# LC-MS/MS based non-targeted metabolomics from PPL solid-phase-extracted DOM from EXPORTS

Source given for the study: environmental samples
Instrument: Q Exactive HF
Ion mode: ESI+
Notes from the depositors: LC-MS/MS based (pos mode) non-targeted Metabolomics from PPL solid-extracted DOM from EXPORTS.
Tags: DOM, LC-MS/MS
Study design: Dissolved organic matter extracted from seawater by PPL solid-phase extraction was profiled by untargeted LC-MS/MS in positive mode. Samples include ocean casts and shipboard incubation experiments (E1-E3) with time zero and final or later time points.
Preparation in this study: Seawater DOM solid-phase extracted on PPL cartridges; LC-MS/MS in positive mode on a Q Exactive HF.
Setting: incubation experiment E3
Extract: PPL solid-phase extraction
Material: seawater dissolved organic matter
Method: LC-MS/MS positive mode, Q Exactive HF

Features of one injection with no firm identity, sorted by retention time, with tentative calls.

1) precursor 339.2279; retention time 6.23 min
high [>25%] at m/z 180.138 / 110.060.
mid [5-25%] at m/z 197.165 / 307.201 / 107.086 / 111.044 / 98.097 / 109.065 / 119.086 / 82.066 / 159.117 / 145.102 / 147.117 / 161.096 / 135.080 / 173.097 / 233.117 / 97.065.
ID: Likely formula C18H30N2O4 ([M+H]+, ion C18H31N2O4+). (p = 0.83).
Fragment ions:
- m/z 82.066 C5H8N+
- m/z 97.065 C6H9O+
- m/z 98.097 C6H12N+
- m/z 107.086 C8H11+
- m/z 109.065 C7H9O+
- m/z 110.060 C6H8NO+
- m/z 111.044 C6H7O2+
- m/z 119.086 C9H11+
- m/z 135.080 C9H11O+
- m/z 145.102 C11H13+
- m/z 147.117 C11H15+
- m/z 159.117 C12H15+
- m/z 161.096 C11H13O+
- m/z 173.097 C12H13O+
- m/z 180.138 C11H18NO+
- m/z 197.165 C11H21N2O+

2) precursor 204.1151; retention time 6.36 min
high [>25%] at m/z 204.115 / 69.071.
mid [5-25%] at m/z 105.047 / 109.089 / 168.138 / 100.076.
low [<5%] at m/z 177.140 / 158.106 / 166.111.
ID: Best ion formula, uncertain: C10H19ClNO+. May be an in-source fragment. (p = 0.81).
Fragment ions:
- m/z 69.071 C5H9+
- m/z 100.076 C5H10NO+
- m/z 105.047 C5H10Cl+ (loss of C5H9NO)
- m/z 168.138 C10H18NO+ (loss of HCl)
- m/z 204.115 precursor

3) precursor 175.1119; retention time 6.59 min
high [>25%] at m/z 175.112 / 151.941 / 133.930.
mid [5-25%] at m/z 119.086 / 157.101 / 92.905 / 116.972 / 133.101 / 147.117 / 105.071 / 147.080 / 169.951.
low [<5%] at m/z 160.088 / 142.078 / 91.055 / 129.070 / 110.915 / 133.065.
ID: The ion is C12H15O+.

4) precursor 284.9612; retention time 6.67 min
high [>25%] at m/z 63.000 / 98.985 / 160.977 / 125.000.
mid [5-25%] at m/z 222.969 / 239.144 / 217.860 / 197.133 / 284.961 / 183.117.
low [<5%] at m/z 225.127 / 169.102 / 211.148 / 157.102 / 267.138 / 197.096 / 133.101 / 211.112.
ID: Tentatively Tris(2-chloroethyl) phosphate, O=P(OCCCl)(OCCCl)OCCCl (C6H12Cl3O4P, [M+H]+). (p = 0.70).
Possible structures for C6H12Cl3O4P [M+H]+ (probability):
- Tris(2-chloroethyl) phosphate, O=P(OCCCl)(OCCCl)OCCCl 0.70
- none of these 0.30

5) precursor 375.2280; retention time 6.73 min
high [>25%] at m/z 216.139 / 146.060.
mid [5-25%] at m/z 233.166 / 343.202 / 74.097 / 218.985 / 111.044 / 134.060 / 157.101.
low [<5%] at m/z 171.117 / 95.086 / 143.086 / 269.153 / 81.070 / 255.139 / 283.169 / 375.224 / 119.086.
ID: Likely formula C21H30N2O4 ([M+H]+, ion C21H31N2O4+). (p = 0.72).
Fragment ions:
- m/z 74.097 C4H12N+
- m/z 81.070 C6H9+
- m/z 95.086 C7H11+
- m/z 111.044 C6H7O2+
- m/z 119.086 C9H11+
- m/z 134.060 C8H8NO+
- m/z 143.086 C11H11+
- m/z 146.060 C9H8NO+
- m/z 157.101 C12H13+
- m/z 171.117 C13H15+
- m/z 216.139 C14H18NO+
- m/z 233.166 C14H21N2O+
- m/z 255.139 C17H19O2+
- m/z 343.202 C20H27N2O3+ (loss of CH4O)

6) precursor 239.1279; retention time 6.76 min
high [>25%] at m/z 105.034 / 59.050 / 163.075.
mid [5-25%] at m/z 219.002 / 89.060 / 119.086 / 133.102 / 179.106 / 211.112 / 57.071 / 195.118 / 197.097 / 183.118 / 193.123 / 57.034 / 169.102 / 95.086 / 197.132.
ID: Likely formula C13H18O4 ([M+H]+, ion C13H19O4+). (p = 0.89).
Possible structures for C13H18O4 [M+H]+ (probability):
- 2-[2-(2-methoxyethoxy)ethoxy]-1-phenylethanone, COCCOCCOCC(=O)c1ccccc1 0.14
- 1-(2-hydroxypropoxy)propan-2-yl benzoate, CC(O)COCC(C)OC(=O)c1ccccc1 0.09
- none of these 0.77
Fragment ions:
- m/z 57.034 C3H5O+
- m/z 57.071 C4H9+
- m/z 59.050 C3H7O+
- m/z 89.060 C4H9O2+
- m/z 95.086 C7H11+
- m/z 105.034 C7H5O+
- m/z 119.086 C9H11+
- m/z 133.102 C10H13+
- m/z 163.075 C10H11O2+ (loss of C3H8O2)
- m/z 193.123 C12H17O2+ (loss of CH2O2)

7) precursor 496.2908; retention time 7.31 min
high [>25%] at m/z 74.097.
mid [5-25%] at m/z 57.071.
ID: Low-mass fragments fit 74.097 C4H12N+. Ranked ion formulas (unconfirmed): C26H42NO8+ 0.37. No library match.

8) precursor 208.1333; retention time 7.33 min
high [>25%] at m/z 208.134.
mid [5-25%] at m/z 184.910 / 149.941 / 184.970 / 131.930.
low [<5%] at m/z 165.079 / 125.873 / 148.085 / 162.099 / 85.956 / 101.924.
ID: Likely inorganic or metal-containing ion. (p = 0.80)

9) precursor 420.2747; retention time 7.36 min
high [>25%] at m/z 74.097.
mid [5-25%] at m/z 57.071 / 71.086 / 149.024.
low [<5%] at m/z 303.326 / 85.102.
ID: Ranked ion formulas (unconfirmed): C24H38NO5+ 0.80. If C24H38NO5+: fragments: 149.024 C8H5O3+, 74.097 C4H12N+, 71.086 C5H11+, 57.071 C4H9+. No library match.

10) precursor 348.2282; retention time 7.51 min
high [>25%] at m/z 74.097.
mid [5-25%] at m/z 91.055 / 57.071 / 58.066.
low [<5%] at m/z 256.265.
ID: Ranked ion formulas (unconfirmed): C19H30N3O3+ 0.87. The first would be C19H29N3O3 as [M+H]+. If C19H30N3O3+: assigned ions: 91.055 C7H7+, 74.097 C4H12N+, 58.066 C3H8N+, 57.071 C4H9+. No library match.

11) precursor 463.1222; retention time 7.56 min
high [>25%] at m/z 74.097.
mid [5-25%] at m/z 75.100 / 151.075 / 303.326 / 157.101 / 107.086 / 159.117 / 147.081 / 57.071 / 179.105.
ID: Low-mass fragments fit 159.117 C12H15+, 157.101 C12H13+, 107.086 C8H11+, 74.097 C4H12N+. Ranked ion formulas (unconfirmed): C16H24N4O10P+ 0.18. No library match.

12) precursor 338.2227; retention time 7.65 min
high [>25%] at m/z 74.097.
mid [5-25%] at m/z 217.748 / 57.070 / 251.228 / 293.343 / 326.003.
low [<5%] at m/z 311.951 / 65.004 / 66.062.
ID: Likely formula C21H27N3O ([M+H]+, ion C21H28N3O+). A better scan would help confirm this. (p = 0.80).
Fragment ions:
- m/z 57.070 C4H9+
- m/z 74.097 C4H12N+

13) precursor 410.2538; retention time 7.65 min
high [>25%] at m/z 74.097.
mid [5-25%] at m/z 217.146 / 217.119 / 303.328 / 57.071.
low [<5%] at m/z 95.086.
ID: Best ion formula, uncertain: C22H36NO6+. (p = 0.68).
Possible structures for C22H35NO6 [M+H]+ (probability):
- CCCCNC(=O)C1OC2OC3(CCCCC3)OC2C2OC3(CCCCC3)OC12 0.25
- none of these 0.75
Fragment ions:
- m/z 57.071 C4H9+
- m/z 74.097 C4H12N+
- m/z 95.086 C7H11+

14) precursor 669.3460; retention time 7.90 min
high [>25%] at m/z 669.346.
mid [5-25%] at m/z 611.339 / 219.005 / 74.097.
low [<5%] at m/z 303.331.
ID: The ion is C32H54NaO13+. This ion alone may not settle the call.

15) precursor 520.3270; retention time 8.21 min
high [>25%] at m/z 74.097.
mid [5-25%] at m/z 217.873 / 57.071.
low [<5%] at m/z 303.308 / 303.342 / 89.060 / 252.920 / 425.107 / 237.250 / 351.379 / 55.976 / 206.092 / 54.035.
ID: Low-mass fragments fit 74.097 C4H12N+. Ranked ion formulas (unconfirmed): C29H46NO7+ 0.12. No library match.

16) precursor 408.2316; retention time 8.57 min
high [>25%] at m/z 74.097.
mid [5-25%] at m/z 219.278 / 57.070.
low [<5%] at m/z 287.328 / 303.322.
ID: Low-mass fragments fit 74.097 C4H12N+, 57.070 C4H9+. Ranked ion formulas (unconfirmed): C29H30NO+ 0.37; C21H34N3O3S+ 0.13. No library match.

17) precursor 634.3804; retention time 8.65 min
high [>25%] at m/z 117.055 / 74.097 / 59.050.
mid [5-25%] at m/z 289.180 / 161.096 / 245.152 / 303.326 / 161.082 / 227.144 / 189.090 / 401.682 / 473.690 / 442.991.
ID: Low-mass fragments fit 161.096 C11H13O+, 161.082 C7H13O4+, 117.055 C5H9O3+, 74.097 C4H12N+. No confident formula. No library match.

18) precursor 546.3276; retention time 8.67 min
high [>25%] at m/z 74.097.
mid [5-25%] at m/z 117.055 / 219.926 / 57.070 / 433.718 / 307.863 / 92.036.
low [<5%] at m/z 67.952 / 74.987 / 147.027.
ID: Ranked ion formulas (unconfirmed): C27H48NO10+ 0.55. If C27H48NO10+: fragment formulas: 117.055 C5H9O3+, 57.070 C4H9+. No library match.

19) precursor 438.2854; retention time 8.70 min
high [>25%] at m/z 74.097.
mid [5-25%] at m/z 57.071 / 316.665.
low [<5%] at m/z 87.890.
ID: Best ion formula, uncertain: C24H40NO6+. A better scan would help confirm this. (p = 0.77).
Fragment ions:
- m/z 57.071 C4H9+
- m/z 74.097 C4H12N+

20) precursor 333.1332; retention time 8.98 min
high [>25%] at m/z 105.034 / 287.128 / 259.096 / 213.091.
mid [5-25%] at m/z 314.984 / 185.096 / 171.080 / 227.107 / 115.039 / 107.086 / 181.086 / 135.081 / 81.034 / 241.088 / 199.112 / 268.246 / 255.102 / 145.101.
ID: Best ion formula, uncertain: C18H21O6+.

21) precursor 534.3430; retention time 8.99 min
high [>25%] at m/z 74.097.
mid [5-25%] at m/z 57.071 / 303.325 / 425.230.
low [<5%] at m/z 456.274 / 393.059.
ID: Low-mass fragments fit 74.097 C4H12N+, 57.071 C4H9+. Ranked ion formulas (unconfirmed): C30H48NO7+ 0.37. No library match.

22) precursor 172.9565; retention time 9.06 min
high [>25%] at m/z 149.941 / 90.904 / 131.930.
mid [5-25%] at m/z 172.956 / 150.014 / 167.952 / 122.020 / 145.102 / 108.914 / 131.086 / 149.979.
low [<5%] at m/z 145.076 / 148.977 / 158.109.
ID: Likely inorganic or metal-containing ion. (p = 0.80)

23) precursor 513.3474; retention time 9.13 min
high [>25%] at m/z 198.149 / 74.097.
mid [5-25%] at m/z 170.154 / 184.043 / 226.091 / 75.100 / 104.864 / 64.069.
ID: Low-mass fragments fit 170.154 C10H20NO+, 74.097 C4H12N+. No confident formula. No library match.

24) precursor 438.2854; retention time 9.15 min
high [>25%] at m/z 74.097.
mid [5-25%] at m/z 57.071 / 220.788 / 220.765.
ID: Best ion formula, uncertain: C24H40NO6+. A better scan would help confirm this. (p = 0.72).
Fragment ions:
- m/z 57.071 C4H9+
- m/z 74.097 C4H12N+

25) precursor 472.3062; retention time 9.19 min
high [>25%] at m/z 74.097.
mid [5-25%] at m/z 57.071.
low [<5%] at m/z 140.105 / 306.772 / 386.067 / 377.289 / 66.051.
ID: Ranked ion formulas (unconfirmed): C28H42NO5+ 0.58. If C28H42NO5+: assigned ions: 74.097 C4H12N+, 57.071 C4H9+. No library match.
